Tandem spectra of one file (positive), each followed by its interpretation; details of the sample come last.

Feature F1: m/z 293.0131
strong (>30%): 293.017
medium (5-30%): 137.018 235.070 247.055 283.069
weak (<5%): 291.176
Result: Ion formula C9H10N4NaO2S2+; adduct and structure open. This ion alone may not settle the call. Elutes at 2.5 min.

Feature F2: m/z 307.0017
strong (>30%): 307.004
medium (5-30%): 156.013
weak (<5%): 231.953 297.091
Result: Ion formula C10H9ClN4NaO2S+; adduct and structure open. This ion alone may not settle the call. Elutes at 2.7 min.

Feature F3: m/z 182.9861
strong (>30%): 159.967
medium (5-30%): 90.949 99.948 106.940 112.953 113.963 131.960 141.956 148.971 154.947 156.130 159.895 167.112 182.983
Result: Likely inorganic or metal-containing ion. A better scan would help confirm this. Elutes at 1.8 min.

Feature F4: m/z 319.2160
strong (>30%): 278.188 [C20H24N+ (loss of C2H3N)]
medium (5-30%): 91.053 [C7H7+] 105.033 153.031 155.082 179.086 [C14H11+ (loss of C8H16N2)] 203.086 [C16H11+ (loss of C6H16N2)] 218.106 233.128 233.152 234.135 278.111 278.161 279.197
Result: Best ion formula, uncertain: C22H27N2+. This ion alone may not settle the call. Elutes at 4.1 min.

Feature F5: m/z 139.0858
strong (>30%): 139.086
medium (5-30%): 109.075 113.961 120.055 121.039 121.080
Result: Ion C7H11N2O+, likely [M+H]+ of C7H10N2O; structure open. Elutes at 3.6 min.

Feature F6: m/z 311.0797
strong (>30%): 311.079 [C12H15N4O4S+ precursor]
medium (5-30%): 108.046 [C3H10NOS+] 156.011 [C6H6NO2S+ (loss of C6H9N3O2)] 156.076 [C6H10N3O2+ (loss of C6H5NO2S)]
weak (<5%): 92.049 [C6H6N+] 127.001 154.054 157.009 157.091 231.081 236.037 [C11H10NO3S+ (loss of CH5N3O)] 245.101 [C12H13N4O2+ (loss of H2O2S)] 250.100 270.009
Result: Ion C12H15N4O4S+, likely [M+H]+ of C12H14N4O4S; structure open. Class: Benzene and substituted derivatives. A better scan would help confirm this. Elutes at 3.4 min.
Possible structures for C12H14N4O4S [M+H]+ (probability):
Sulfadimethoxine, COc1cc(NS(=O)(=O)c2ccc(N)cc2)nc(OC)n1 0.16
Sulfadoxine, COc1ncnc(NS(=O)(=O)c2ccc(N)cc2)c1OC 0.11
sulphamoprine, COc1cc(OC)nc(NS(=O)(=O)c2ccc(N)cc2)n1 0.03
something else 0.70

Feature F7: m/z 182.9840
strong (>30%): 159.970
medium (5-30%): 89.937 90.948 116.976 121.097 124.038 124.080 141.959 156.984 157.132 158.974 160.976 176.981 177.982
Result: Likely inorganic or metal-containing ion. Elutes at 1.9 min.

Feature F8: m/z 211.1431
strong (>30%): 211.143 [C11H19N2O2+ precursor]
medium (5-30%): 183.148 [C10H19N2O+ (loss of CO)]
weak (<5%): 138.926 149.061 167.134 183.113 [C9H15N2O2+ (loss of C2H4)] 204.999
Result: Ion C11H19N2O2+, likely [M+H]+ of C11H18N2O2; structure open. Elutes at 1.9 min.
Possible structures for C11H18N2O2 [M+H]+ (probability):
Cyclo(proline-leucine), CC(C)CC1NC(=O)C2CCCN2C1=O 0.18
something else 0.82

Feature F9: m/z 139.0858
strong (>30%): 121.075 [C7H9N2+ (loss of H2O)] 139.088 [C7H11N2O+ precursor]
medium (5-30%): 102.970 109.075 [C6H9N2+ (loss of CH2O)] 112.906 120.035 123.958 129.978
weak (<5%): 95.970
Result: Ion C7H11N2O+, likely [M+H]+ of C7H10N2O; structure open. Elutes at 0.8 min.
Possible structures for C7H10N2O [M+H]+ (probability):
(5,6-dimethylpyrimidin-4-yl)methanol, Cc1ncnc(CO)c1C 0.11
2-(5-methylpyrimidin-2-yl)ethanol, Cc1cnc(CCO)nc1 0.05
3-(2-methyl-1H-imidazol-5-yl)prop-2-en-1-ol, Cc1ncc(C=CCO)[nH]1 0.05
[2-(methylamino)-3-pyridinyl]methanol, CNc1ncccc1CO 0.04
something else 0.75

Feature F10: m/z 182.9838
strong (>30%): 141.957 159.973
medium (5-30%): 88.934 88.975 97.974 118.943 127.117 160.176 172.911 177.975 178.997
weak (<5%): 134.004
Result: Likely inorganic or metal-containing ion. Elutes at 2.8 min.

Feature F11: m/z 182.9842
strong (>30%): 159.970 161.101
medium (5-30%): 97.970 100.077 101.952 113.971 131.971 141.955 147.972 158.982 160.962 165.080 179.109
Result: Likely inorganic or metal-containing ion. A better scan would help confirm this. Elutes at 3.3 min.

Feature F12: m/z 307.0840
strong (>30%): 307.086 [C13H15N4O3S+ precursor]
medium (5-30%): 204.046 [C11H10NOS+ (loss of C2H5N3O2)] 241.108 [C13H13N4O+ (loss of H2O2S)]
weak (<5%): 123.073 124.079 183.982 185.001 [C6H5N2O3S+ (loss of C7H10N2)] 186.027 205.033 241.751 305.226
Result: Tentatively Cc1cc(C)nc(NS(=O)(=O)c2ccc(NC=O)cc2)n1 or a related isomer (C13H14N4O3S, [M+H]+). Class: Benzene and substituted derivatives. A better scan would help confirm this. Elutes at 2.4 min.
Possible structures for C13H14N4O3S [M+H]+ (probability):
Cc1cc(C)nc(NS(=O)(=O)c2ccc(NC=O)cc2)n1 0.37
formylsulfamethin, Cc1cc(NS(=O)(=O)c2ccc(NC=O)cc2)nc(C)n1 0.09
C=Nc1ccc(S(=O)(=O)Nc2nc(C)cc(C)n2)cc1O (in silico) 0.03
something else 0.51

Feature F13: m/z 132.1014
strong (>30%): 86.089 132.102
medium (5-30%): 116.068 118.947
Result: Best ion formula, uncertain: C6H14NO2+. Elutes at 2.0 min.

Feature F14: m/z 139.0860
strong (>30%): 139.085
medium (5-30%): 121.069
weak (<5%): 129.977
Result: Best ion formula, uncertain: C7H11N2O+. A better scan would help confirm this. Elutes at 3.1 min.

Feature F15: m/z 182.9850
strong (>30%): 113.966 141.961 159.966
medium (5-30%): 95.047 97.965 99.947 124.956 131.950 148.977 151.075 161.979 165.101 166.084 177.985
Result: Likely inorganic or metal-containing ion. A better scan would help confirm this. Elutes at 0.9 min.

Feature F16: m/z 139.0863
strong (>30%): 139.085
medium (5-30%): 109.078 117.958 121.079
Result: Ion formula C7H11N2O+; adduct and structure open. A better scan would help confirm this. Elutes at 4.2 min.

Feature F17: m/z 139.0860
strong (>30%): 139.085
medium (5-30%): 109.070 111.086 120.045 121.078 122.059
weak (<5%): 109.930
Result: Ion formula C7H11N2O+; adduct and structure open. A better scan would help confirm this. Elutes at 1.4 min.

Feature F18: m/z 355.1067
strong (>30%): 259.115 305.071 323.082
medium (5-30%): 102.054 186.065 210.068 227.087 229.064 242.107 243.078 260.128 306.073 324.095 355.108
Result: Precursor loses CH4O to 323.082. Small ions: 102.054 C4H8NO2+. Formula: undetermined. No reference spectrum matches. Elutes at 3.9 min.

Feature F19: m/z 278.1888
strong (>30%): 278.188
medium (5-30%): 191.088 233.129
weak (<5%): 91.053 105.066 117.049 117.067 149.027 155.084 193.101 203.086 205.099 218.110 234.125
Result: Ion formula C20H24N+; adduct and structure open. A better scan would help confirm this. Elutes at 4.3 min.

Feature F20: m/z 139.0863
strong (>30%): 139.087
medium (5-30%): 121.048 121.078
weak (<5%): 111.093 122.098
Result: Ion formula C7H11N2O+; adduct and structure open. A better scan would help confirm this. Elutes at 2.5 min.

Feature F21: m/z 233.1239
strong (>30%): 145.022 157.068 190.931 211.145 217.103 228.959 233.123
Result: Best ion formula, uncertain: C11H18N2NaO2+. This ion alone may not settle the call. Elutes at 3.3 min.

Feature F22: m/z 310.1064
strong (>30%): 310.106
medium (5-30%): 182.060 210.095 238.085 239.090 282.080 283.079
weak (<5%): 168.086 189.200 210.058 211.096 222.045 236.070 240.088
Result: Best ion formula, uncertain: C18H16NO4+. A better scan would help confirm this. Elutes at 2.5 min.

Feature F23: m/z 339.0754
strong (>30%): 339.079 [C13H15N4O5S+ precursor]
medium (5-30%): 184.011
weak (<5%): 142.945 155.060 156.077 [C6H10N3O2+ (loss of C7H5NO3S)] 157.048 [C7H9O4+ (loss of C6H6N4OS)] 170.039 [C6H8N3OS+ (loss of C7H7NO4)] 181.025 [C7H5N2O4+ (loss of C6H10N2OS)] 239.076 253.066 [C11H13N2O3S+ (loss of C2H2N2O2)] 271.034 273.085 273.102 277.117
Result: Best ion formula, uncertain: C13H15N4O5S+. A better scan would help confirm this. Elutes at 3.4 min.
Possible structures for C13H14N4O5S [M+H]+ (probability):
COc1cc(NS(=O)(=O)c2ccc(NC=O)cc2)nc(OC)n1 0.07
COc1cc(OC)nc(NS(=O)(=O)c2ccc(NC=O)cc2)n1 (in silico) 0.07
something else 0.86

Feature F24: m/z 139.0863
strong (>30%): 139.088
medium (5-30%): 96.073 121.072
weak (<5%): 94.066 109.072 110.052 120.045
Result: Ion formula C7H11N2O+; adduct and structure open. A better scan would help confirm this. Elutes at 2.0 min.

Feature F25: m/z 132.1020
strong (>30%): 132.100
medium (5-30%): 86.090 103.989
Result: Ion formula C6H14NO2+; adduct and structure open. A better scan would help confirm this. Elutes at 4.2 min.

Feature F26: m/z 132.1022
strong (>30%): 86.095 [C5H12N+ (loss of CH2O2)] 132.102 [C6H14NO2+ precursor]
medium (5-30%): 87.101
Result: Ion C6H14NO2+, likely [M+H]+ of C6H13NO2; structure open. A better scan would help confirm this. Elutes at 1.4 min.
Possible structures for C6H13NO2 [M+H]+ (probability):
Leucine, CC(C)CC(N)C(=O)O 0.27
something else 0.73

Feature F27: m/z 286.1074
strong (>30%): 268.094 [C16H14NO3+ (loss of H2O)]
medium (5-30%): 197.116 227.042 240.908 241.040 241.207 263.042 267.155 269.101 286.107 [C16H16NO4+ precursor]
weak (<5%): 262.129
Result: [M+H]+ of C16H15NO4, probably Coumarin 343, O=C(O)c1cc2cc3c4c(c2oc1=O)CCCN4CCC3. Class: Coumarins and derivatives. Elutes at 4.5 min.
Possible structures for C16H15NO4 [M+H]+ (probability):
Coumarin 343, O=C(O)c1cc2cc3c4c(c2oc1=O)CCCN4CCC3 0.74
something else 0.26

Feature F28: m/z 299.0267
strong (>30%): 184.006 [C7H6NO3S+ (loss of C3H5N3S)] 299.026 [C10H11N4O3S2+ precursor]
medium (5-30%): 130.052 239.036 239.218 257.244 293.976 297.221
weak (<5%): 184.139 185.012 [C5H5N4O2S+ (loss of C5H6OS)] 238.889 245.014 258.240 294.872
Result: Best ion formula, uncertain: C10H11N4O3S2+. A better scan would help confirm this. Elutes at 2.6 min.
Possible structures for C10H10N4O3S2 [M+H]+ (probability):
Cc1nnc(NS(=O)(=O)c2ccc(NC=O)cc2)s1 (in silico) 0.07
4-[(5-methyl-1,3,4-thiadiazol-2-yl)sulfamoyl]benzamide, Cc1nnc(NS(=O)(=O)c2ccc(C(N)=O)cc2)s1 0.03
something else 0.90

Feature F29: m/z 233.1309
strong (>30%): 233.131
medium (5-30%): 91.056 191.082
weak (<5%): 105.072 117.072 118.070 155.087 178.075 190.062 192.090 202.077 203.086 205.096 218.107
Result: Ion formula C18H17+; adduct and structure open. A better scan would help confirm this. Elutes at 4.0 min.

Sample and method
Instrument: maXis
Run type: pooled QC
Title: Staphylococcus healthy skin isolates
Accession: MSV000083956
